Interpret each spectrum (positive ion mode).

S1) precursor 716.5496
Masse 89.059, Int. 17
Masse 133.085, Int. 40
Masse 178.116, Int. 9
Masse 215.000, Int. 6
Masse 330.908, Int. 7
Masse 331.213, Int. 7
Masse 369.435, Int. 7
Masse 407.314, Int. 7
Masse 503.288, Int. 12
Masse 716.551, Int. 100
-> Tentative composition C36H78NO12+. The call may need more than this one scan. Retention time: 9.3 min.

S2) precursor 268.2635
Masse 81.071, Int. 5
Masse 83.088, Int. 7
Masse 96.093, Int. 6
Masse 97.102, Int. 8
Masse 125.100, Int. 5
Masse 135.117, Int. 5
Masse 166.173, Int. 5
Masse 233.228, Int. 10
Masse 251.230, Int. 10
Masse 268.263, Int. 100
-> Tentative composition C17H34NO+. A better scan would help confirm this. Retention time: 8.9 min.

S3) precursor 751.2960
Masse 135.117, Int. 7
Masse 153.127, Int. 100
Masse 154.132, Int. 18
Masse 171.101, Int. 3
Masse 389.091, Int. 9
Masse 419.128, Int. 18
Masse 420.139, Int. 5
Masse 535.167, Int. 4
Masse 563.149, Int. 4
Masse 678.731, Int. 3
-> Low-mass fragments fit 153.127 C10H17O+, 135.117 C10H15+. No confident formula. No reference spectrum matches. Retention time: 6.5 min.

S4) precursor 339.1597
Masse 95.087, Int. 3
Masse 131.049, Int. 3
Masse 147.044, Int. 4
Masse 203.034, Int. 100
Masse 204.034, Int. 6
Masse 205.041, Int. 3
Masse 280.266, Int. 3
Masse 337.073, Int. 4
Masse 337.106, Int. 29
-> Ion C21H23O4+, likely [M+H]+ of C21H22O4; structure open. A better scan would help confirm this. Retention time: 8.7 min.
Annotated peaks: m/z 203.034 C11H7O4+ (loss of C10H16)
Chance of each structure for C21H22O4 [M+H]+: Bergamottin, CC(C)=CCCC(C)=CCOc1c2ccoc2cc2oc(=O)ccc12: 21% | C=CC(C)(CCC=C(C)C)Oc1c2ccoc2cc2oc(=O)ccc12: 11% | Archangelin, CC1=C(COc2c3ccoc3cc3oc(=O)ccc23)CCC(C)(C)C1: 7% | CC(C)=CCCC(C)=CCOc1cc(=O)oc2cc3occc3cc12: 6% | 8-geranyloxypsoralen, CC(C)=CCCC(C)=CCOc1c2occc2cc2ccc(=O)oc12: 4% | other: 51%

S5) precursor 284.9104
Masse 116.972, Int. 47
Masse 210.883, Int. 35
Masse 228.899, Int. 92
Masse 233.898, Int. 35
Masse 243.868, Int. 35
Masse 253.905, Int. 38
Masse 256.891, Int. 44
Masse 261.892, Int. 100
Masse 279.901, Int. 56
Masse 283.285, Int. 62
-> Reads as inorganic or metal-containing ion. Retention time: 10.2 min.

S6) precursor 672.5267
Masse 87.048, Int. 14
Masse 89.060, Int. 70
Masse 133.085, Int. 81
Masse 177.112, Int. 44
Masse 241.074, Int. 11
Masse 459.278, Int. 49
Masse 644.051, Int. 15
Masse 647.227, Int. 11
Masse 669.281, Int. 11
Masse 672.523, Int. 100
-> Low-mass fragments fit 133.085 C6H13O3+, 89.060 C4H9O2+. Often a marker: 133.085 (polyethylene glycol unit), 89.060 (polyethylene glycol unit); isomers are possible. No confident formula. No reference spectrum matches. Retention time: 9.3 min.

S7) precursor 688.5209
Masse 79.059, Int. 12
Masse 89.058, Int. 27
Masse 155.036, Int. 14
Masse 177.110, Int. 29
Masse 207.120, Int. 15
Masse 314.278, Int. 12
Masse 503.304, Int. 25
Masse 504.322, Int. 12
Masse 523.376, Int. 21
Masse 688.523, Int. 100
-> Tentative composition C34H74NO12+. The call may need more than this one scan. Retention time: 8.2 min.

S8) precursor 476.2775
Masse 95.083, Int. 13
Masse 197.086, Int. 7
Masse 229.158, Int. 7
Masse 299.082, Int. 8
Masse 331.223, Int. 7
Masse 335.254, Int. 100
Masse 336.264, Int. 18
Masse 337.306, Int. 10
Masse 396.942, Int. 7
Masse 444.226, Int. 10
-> Tentative composition C23H43NO7P+. Retention time: 6.3 min.

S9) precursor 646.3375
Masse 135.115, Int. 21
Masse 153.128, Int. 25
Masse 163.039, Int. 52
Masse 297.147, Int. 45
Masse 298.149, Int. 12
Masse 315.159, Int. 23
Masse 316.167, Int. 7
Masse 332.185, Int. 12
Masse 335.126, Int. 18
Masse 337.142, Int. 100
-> Tentative composition C38H48NO8+. Another ion of the same compound would help confirm this. Retention time: 6.2 min.
Annotated peaks: m/z 153.128 C10H17O+ | m/z 163.039 C9H7O3+ | m/z 297.147 C19H21O3+ | m/z 315.159 C19H23O4+ | m/z 332.185 C19H26NO4+

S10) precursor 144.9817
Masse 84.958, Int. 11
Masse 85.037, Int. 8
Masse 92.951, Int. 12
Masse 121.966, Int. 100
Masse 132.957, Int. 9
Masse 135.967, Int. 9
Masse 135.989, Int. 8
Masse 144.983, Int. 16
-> Reads as inorganic or metal-containing ion. Retention time: 9.3 min.

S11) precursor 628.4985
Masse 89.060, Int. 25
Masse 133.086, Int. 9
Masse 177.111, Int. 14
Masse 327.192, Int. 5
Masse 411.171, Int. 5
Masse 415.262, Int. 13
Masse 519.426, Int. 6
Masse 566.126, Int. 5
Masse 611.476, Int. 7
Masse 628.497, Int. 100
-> Low-mass fragments fit 133.086 C6H13O3+, 89.060 C4H9O2+. Often a marker: 133.086 (polyethylene glycol unit), 89.060 (polyethylene glycol unit); isomers are possible. No confident formula. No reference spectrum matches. Retention time: 9.3 min.

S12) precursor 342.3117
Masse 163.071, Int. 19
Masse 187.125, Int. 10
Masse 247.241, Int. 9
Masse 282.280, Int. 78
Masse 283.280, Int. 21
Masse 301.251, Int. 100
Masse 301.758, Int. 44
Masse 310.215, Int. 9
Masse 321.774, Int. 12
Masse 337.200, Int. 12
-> No confident formula. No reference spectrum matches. Retention time: 9.6 min.

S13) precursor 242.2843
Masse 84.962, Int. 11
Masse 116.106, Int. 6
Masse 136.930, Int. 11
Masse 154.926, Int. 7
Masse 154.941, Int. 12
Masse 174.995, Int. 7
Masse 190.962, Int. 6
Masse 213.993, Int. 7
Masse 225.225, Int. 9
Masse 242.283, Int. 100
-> Tentative composition C16H36N+. Retention time: 7.9 min.

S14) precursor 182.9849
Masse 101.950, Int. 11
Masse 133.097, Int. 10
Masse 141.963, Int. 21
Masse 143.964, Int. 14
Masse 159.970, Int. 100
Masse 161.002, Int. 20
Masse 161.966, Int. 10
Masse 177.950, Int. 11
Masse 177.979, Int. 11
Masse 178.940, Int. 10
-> Reads as inorganic or metal-containing ion. Retention time: 8.0 min.

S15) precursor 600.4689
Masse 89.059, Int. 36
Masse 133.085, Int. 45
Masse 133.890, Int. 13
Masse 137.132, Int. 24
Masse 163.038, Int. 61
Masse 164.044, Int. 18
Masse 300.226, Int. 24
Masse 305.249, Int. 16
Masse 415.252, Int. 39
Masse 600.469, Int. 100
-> Tentative composition C30H66NO10+. The call may need more than this one scan. Retention time: 8.2 min.

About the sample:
Sample origin: Citrus sinensis
Acquired on: maXis 4G
Study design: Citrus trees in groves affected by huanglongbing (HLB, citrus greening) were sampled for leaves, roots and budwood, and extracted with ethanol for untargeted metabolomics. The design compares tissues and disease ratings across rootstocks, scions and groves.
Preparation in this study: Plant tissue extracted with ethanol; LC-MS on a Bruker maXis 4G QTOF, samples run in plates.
This injection: health: Non-Survivor; strain: Ruby Red; material: Leaf; hlb disease rating: 1; genotype: rootstock: 897 (Cleo x Flying Dragon Trifoliate)
Study: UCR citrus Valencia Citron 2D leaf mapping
